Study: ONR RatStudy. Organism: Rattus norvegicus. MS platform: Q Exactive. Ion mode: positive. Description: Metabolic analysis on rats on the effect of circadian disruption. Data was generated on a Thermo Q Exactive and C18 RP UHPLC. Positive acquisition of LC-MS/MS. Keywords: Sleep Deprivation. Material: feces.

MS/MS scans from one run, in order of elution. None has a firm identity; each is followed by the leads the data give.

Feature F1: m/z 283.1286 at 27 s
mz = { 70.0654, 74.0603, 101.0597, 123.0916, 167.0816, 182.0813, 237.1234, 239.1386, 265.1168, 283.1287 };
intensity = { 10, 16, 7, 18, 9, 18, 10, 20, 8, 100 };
ion = ["C4H8N+", "C3H8NO+", "C5H9O2+ loss of C8H10N2O3", "C7H11N2+ loss of C6H8O5", "C8H11N2O2+ loss of C5H8O3", "C9H12NO3+ loss of C4H7NO2", "C12H17N2O3+ loss of CH2O2", "C12H19N2O3+ loss of CO2", "C13H17N2O4+ loss of H2O", "C13H19N2O5+ precursor"]
What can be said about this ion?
[M+H]+ of C13H18N2O5; probably Thr-Tyr, CC(O)C(N)C(=O)NC(Cc1ccc(O)cc1)C(=O)O or a near isomer. Likely class: Carboxylic acids and derivatives.
Possible structures for C13H18N2O5 [M+H]+ (probability): 72% Thr-Tyr, CC(O)C(N)C(=O)NC(Cc1ccc(O)cc1)C(=O)O; 28% something else

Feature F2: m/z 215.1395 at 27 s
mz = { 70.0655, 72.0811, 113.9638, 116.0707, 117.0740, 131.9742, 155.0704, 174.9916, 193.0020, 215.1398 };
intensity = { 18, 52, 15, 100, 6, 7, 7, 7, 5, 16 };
ion = ["C4H8N+ loss of C6H11NO3", "C4H10N+ loss of C6H9NO3", "", "C5H10NO2+ loss of C5H9NO", "", "", "C8H11O3+ loss of C2H8N2", "", "", "C10H19N2O3+ precursor"]
Which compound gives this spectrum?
[M+H]+ of C10H18N2O3; probably Valylproline, CC(C)C(N)C(=O)N1CCCC1C(=O)O or a near isomer. Likely class: Carboxylic acids and derivatives.
Possible structures for C10H18N2O3 [M+H]+ (probability): 74% Valylproline, CC(C)C(N)C(=O)N1CCCC1C(=O)O; 26% something else

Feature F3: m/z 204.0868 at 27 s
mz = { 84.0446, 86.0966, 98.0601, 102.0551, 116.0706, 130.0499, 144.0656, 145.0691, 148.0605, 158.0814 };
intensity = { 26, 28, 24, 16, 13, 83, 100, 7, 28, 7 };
ion = ["C4H6NO+ loss of C4H8O4", "C5H12N+ loss of C3H2O5", "C5H8NO+ loss of C3H6O4", "C4H8NO2+ loss of C4H6O3", "C5H10NO2+ loss of C3H4O3", "C5H8NO3+ loss of C3H6O2", "C6H10NO3+ loss of C2H4O2", "", "C5H10NO4+ loss of C3H4O", "C7H12NO3+ loss of CH2O2"]
Which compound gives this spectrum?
[M+H]+ of C8H13NO5; a weak lead is 2-(propanoylamino)pentanedioic acid, CCC(=O)NC(CCC(=O)O)C(=O)O or something close to it. Likely class: Carboxylic acids and derivatives.
Possible structures for C8H13NO5 [M+H]+ (probability): 40% 2-(propanoylamino)pentanedioic acid, CCC(=O)NC(CCC(=O)O)C(=O)O; 60% something else

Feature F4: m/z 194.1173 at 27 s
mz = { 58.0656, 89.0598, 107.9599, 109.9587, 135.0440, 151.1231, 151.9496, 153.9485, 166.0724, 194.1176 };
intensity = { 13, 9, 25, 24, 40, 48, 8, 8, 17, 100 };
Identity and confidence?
Likely formula C11H15NO2 ([M+H]+, ion C11H16NO2+).

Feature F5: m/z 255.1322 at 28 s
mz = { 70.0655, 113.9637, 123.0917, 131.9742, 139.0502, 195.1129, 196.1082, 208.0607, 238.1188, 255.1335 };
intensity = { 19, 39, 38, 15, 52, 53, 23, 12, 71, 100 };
ion = ["C4H8N+ loss of C6H12NNaO4", "", "C7H11N2+ loss of C3H9NaO4", "", "C6H7N2O2+ loss of C4H13NaO2", "C10H15N2O2+ loss of H5NaO2", "", "", "", "C10H20N2NaO4+ precursor"]
Which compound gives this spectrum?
Tentative composition C10H20N2NaO4+. This spectrum alone may not be enough to confirm it.

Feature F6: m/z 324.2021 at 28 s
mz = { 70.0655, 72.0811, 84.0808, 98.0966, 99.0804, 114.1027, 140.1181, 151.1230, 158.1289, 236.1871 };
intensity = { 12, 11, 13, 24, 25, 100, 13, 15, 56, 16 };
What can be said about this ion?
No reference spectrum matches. Ranked ion formulas (unconfirmed): C15H26N5O3+, score 0.16. Fragments with one fitting formula: 151.1230 C9H15N2+, 98.0966 C6H12N+, 84.0808 C5H10N+, 72.0811 C4H10N+, 70.0655 C4H8N+.

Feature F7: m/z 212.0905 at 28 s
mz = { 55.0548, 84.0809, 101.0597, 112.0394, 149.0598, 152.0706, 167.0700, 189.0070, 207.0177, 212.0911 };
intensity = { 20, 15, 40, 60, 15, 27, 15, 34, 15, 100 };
ion = ["C4H7+ loss of C6H7NO4", "C5H10N+ loss of C5H4O4", "C5H9O2+ loss of C5H5NO2", "C5H6NO2+ loss of C5H8O2", "C9H9O2+ loss of CH5NO2", "C8H10NO2+ loss of C2H4O2", "C9H11O3+ loss of CH3NO", "", "", "C10H14NO4+ precursor"]
What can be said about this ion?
Tentative composition C10H14NO4+.

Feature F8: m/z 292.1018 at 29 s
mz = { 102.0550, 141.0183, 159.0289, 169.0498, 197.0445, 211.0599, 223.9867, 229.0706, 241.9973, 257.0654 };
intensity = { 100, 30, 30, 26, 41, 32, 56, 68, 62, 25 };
ion = ["C4H8NO2+ loss of C7H10O6", "C6H5O4+ loss of C5H13NO4", "C6H7O5+ loss of C5H11NO3", "C8H9O4+ loss of C3H9NO4", "C9H9O5+ loss of C2H9NO3", "C10H11O5+ loss of CH7NO3", "", "C10H13O6+ loss of CH5NO2", "", "C11H13O7+ loss of H2O + NH3"]
Which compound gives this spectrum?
Tentative composition C11H18NO8+. This spectrum alone may not be enough to confirm it.
Possible structures (probability): 26% 5-N-Acetyl-2-deoxy-2,3-didehydro-neuraminic acid, CC(=O)NC1C(O)C=C(C(=O)O)OC1C(O)C(O)CO as [M+H]+; 5% N-acetylneuraminate, CC(=O)NC1C(O)CC(O)(C(=O)O)OC1C(O)C(O)CO as [M+H-H2O]+; 69% something else

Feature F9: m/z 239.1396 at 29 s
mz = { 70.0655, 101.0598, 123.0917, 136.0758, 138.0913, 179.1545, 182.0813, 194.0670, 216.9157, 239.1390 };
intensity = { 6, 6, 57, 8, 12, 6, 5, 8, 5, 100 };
ion = ["C4H8N+ loss of C8H11NO3", "C5H9O2+ loss of C7H10N2O", "C7H11N2+ loss of C5H8O3", "C8H10NO+ loss of C4H9NO2", "C8H12NO+ loss of C4H7NO2", "", "C9H12NO3+ loss of C3H7N", "", "", "C12H19N2O3+ precursor"]
Best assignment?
Tentative composition C12H19N2O3+.

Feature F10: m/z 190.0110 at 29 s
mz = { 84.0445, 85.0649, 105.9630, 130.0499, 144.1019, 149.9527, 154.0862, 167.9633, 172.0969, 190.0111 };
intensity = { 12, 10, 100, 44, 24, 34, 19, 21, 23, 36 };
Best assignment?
The ion is C7H5NNaO4+. This ion alone may not settle the call. Much of the strong signal is not assigned to this ion.

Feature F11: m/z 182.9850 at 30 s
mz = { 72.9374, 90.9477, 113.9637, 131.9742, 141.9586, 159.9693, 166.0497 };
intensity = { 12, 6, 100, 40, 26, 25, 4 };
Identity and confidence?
Reads as inorganic or metal-containing ion.

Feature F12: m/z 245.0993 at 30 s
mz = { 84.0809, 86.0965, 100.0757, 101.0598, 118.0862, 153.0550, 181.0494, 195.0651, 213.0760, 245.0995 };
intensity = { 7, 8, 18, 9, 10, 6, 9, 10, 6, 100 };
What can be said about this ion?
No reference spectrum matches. No confident formula. Fragments with one fitting formula: 86.0965 C5H12N+, 84.0809 C5H10N+. Commonly read as 86.0965 (leucine or isoleucine immonium), 84.0809 (lysine or pipecolate immonium), though other structures fit.

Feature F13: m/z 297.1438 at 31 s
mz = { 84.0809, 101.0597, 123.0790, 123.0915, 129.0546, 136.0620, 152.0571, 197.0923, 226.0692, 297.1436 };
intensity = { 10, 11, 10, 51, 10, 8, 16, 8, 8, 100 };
ion = ["C5H10N+", "C5H9O2+ loss of C9H12N2O3", "", "C7H11N2+ loss of C7H10O5", "C6H9O3+ loss of C8H12N2O2", "", "C7H8N2O2+•", "C9H13N2O3+ loss of C5H8O2", "", "C14H21N2O5+ precursor"]
Best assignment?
Tentative composition C14H21N2O5+. This spectrum alone may not be enough to confirm it.
Possible structures for C14H20N2O5 [M+H]+ (probability): 7% CC(=O)NC(CCCCn1cc(O)c(=O)cc1C)C(=O)O (in silico); 3% CC(=O)NC(CCCCn1ccc(=O)c(O)c1C)C(=O)O (in silico); 90% something else

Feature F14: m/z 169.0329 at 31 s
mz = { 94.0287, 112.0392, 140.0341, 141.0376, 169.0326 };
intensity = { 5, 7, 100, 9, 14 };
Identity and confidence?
[M+H]+ of C7H5NO4; a weak lead is 2,6-Pyridinedicarboxylic acid, O=C(O)c1cccc(C(=O)O)n1 or something close to it. The selected precursor is its M+1 isotope peak.

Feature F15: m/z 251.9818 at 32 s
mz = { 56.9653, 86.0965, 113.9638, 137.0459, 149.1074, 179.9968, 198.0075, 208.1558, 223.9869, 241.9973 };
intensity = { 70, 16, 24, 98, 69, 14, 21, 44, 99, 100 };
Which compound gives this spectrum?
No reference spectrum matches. No confident formula. Precursor loses CO to 223.9869.

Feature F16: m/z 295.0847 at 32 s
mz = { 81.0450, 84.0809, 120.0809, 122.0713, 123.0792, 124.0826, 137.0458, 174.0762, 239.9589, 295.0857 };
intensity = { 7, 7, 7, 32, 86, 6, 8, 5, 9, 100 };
ion = ["C4H5N2+", "C5H10N+", "C8H10N+ loss of C4H5N3O3S", "C6H8N3+ loss of C6H7NO3S", "C6H9N3+•", "", "C5H5N4O+ loss of C7H10O2S", "", "", "C12H15N4O3S+ precursor"]
Identity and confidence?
Likely formula C12H14N4O3S ([M+H]+, ion C12H15N4O3S+).
Possible structures for C12H14N4O3S [M+H]+ (probability): 13% Cc1ncc(Cn2c(C)c(CC(=O)O)sc2=O)c(N)n1 (in silico); 87% something else

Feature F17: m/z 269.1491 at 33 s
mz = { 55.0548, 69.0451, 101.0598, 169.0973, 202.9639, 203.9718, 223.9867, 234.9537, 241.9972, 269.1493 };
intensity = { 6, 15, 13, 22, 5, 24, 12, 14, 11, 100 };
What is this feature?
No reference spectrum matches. No confident formula. Fragments with one fitting formula: 69.0451 C3H5N2+, 55.0548 C4H7+.

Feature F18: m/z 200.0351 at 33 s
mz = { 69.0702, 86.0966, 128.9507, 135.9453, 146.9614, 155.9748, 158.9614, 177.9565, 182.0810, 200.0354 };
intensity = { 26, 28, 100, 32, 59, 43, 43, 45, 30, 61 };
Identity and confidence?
Probably not a sample metabolite as such: iron adduct ion, FeC5H12N4O+.

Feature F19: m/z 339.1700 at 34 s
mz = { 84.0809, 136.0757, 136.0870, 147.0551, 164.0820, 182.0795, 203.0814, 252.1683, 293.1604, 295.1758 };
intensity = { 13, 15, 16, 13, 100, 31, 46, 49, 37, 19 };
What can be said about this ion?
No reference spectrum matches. No confident formula. Fragments with one fitting formula: 84.0809 C5H10N+.

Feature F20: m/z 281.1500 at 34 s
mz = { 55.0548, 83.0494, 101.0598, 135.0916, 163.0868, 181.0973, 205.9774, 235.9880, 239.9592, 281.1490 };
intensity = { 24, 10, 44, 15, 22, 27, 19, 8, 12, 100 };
ion = ["C4H7+", "C5H7O+ loss of C9H14N2O3", "C5H9O2+ loss of C9H12N2O2", "C8H11N2+ loss of C6H10O4", "C9H11N2O+ loss of C5H10O3", "C9H13N2O2+ loss of C5H8O2", "", "", "", "C14H21N2O4+ precursor"]
Annotation?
Tentative composition C14H21N2O4+. A better scan would help confirm this.
Possible structures for C14H20N2O4 [M+H]+ (probability): 9% Val-Tyr, CC(C)C(N)C(=O)NC(Cc1ccc(O)cc1)C(=O)O; 4% CCCC(N)C(=O)NC(Cc1ccc(O)cc1)C(=O)O; 87% something else

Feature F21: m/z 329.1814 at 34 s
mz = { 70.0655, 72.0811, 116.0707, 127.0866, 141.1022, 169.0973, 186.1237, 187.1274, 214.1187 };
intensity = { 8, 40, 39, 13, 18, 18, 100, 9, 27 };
ion = ["C4H8N+", "C4H10N+", "C5H10NO2+", "C6H11N2O+", "C7H13N2O+ loss of C7H12N2O4", "C8H13N2O2+ loss of C6H12N2O3", "C8H16N3O2+ loss of C6H9NO3", "", "C9H16N3O3+ loss of C5H9NO2"]
What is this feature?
[M+H]+ of C14H24N4O5; a weak lead is Asn-Val-Pro, CC(C)C(NC(=O)C(N)CC(N)=O)C(=O)N1CCCC1C(=O)O or something close to it. Likely class: Carboxylic acids and derivatives.
Possible structures for C14H24N4O5 [M+H]+ (probability): 62% Asn-Val-Pro, CC(C)C(NC(=O)C(N)CC(N)=O)C(=O)N1CCCC1C(=O)O; 38% something else

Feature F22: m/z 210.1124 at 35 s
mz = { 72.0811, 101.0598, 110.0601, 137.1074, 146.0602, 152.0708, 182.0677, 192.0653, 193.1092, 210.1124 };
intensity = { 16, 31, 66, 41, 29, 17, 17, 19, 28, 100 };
ion = ["C4H10N+ loss of C7H6O3", "C5H9O2+ loss of C6H7NO", "C6H8NO+ loss of C5H8O2", "", "C9H8NO+ loss of C2H8O2", "C8H10NO2+ loss of C3H6O", "", "", "C11H15NO2+•", "C11H16NO3+ precursor"]
What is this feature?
Likely formula C11H15NO3 ([M+H]+, ion C11H16NO3+).

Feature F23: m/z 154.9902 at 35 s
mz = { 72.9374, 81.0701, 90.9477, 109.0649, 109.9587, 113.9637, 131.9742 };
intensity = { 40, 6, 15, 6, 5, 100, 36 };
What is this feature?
Reads as inorganic or metal-containing ion.

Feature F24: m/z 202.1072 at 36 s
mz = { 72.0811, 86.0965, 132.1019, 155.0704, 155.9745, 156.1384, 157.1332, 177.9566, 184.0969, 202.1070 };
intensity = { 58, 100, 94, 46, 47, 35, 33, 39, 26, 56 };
ion = ["C4H10N+ loss of C5H6O4", "C5H12N+ loss of C4H4O4", "C6H14NO2+ loss of C3H2O2", "C8H11O3+ loss of CH5NO", "", "", "", "", "C9H14NO3+ loss of H2O", "C9H16NO4+ precursor"]
Identity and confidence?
Tentative composition C9H16NO4+.

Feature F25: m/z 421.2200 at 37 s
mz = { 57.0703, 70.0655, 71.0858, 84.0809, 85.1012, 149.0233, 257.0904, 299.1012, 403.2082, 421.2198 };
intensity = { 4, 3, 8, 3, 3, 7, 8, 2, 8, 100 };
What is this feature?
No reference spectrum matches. No confident formula. Precursor loses H2O to 403.2082. Fragments with one fitting formula: 85.1012 C6H13+, 84.0809 C5H10N+, 71.0858 C5H11+, 70.0655 C4H8N+, 57.0703 C4H9+. Commonly read as 84.0809 (lysine or pipecolate immonium), 70.0655 (proline immonium), though other structures fit.

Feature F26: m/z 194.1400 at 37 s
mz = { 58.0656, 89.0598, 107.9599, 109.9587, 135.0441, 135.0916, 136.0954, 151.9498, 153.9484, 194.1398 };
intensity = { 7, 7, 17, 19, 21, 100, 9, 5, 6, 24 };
ion = ["C3H8N+ loss of C6H8N4", "", "", "", "", "C8H11N2+ loss of CH5N3", "", "", "", "C9H16N5+ precursor"]
What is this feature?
Tentative composition C9H16N5+. This spectrum alone may not be enough to confirm it.

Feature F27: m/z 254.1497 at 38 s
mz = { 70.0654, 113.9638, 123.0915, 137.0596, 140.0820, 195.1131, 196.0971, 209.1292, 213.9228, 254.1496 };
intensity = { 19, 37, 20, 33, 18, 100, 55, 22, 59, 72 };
ion = ["C4H8N+ loss of C8H12N2O3", "", "C7H11N2+ loss of C5H9NO3", "C8H9O2+ loss of C4H11N3O", "C6H10N3O+ loss of C6H10O2", "C10H15N2O2+ loss of C2H5NO", "C10H14NO3+ loss of C2H6N2", "C11H17N2O2+ loss of CH3NO", "", "C12H20N3O3+ precursor"]
What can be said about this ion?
Likely formula C12H19N3O3 ([M+H]+, ion C12H20N3O3+). A better scan would help confirm this.

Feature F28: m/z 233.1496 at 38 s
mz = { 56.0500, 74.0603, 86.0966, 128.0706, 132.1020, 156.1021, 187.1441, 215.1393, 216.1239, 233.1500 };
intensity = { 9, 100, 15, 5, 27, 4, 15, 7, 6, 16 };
ion = ["C3H6N+ loss of C7H15NO4", "C3H8NO+ loss of C7H13NO3", "C5H12N+ loss of C5H9NO4", "C6H10NO2+ loss of C4H11NO2", "C6H14NO2+ loss of C4H7NO2", "C8H14NO2+ loss of C2H7NO2", "C9H19N2O2+ loss of CH2O2", "C10H19N2O3+ loss of H2O", "C10H18NO4+ loss of NH3", "C10H21N2O4+ precursor"]
What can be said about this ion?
Likely formula C10H20N2O4 ([M+H]+, ion C10H21N2O4+). Likely class: Carboxylic acids and derivatives.
Possible structures for C10H20N2O4 [M+H]+ (probability): 30% Threonylleucine, CC(C)CC(NC(=O)C(N)C(C)O)C(=O)O; 10% Thr-Ile, CCC(C)C(NC(=O)C(N)C(C)O)C(=O)O; 60% something else

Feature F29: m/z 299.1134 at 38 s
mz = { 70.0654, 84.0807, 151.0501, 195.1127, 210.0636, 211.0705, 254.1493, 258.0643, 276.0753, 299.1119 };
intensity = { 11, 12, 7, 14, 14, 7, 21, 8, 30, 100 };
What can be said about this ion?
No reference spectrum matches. No confident formula. Fragments with one fitting formula: 84.0807 C5H10N+, 70.0654 C4H8N+. Commonly read as 84.0807 (lysine or pipecolate immonium), 70.0654 (proline immonium), though other structures fit.

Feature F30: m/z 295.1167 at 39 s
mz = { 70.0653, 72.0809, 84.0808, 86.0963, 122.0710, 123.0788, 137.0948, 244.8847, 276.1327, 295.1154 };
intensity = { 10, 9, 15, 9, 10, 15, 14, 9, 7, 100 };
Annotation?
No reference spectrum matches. No confident formula. Fragments with one fitting formula: 86.0963 C5H12N+, 84.0808 C5H10N+, 72.0809 C4H10N+, 70.0653 C4H8N+. Commonly read as 86.0963 (leucine or isoleucine immonium), 84.0808 (lysine or pipecolate immonium), 70.0653 (proline immonium), though other structures fit.
